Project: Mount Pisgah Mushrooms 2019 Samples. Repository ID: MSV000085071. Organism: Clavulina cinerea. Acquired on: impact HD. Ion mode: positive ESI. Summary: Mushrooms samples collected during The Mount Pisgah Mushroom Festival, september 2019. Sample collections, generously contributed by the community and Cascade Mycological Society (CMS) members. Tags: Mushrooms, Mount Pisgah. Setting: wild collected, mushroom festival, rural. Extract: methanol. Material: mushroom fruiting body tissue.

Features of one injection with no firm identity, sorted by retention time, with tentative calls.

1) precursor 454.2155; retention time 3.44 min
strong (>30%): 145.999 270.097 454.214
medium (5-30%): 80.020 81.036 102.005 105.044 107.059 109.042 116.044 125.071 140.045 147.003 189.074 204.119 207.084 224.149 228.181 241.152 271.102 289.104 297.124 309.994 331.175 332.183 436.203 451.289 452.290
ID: Low-mass fragments fit 140.045 C5H6N3O2+, 125.071 C6H9N2O+. No formula scored well. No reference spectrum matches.

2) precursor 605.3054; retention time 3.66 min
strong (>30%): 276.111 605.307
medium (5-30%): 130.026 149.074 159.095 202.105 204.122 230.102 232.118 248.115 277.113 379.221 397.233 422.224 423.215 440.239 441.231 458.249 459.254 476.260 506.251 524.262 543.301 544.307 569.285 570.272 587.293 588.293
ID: Losses from the precursor: H2O to 587.293. Tentative formulas, best first: C26H45N4O12+ 0.11. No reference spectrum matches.

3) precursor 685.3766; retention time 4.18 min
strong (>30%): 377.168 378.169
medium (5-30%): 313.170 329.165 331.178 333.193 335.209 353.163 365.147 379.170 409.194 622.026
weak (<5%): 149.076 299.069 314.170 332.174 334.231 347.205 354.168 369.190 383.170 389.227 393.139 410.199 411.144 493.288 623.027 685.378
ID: No formula scored well. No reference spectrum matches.
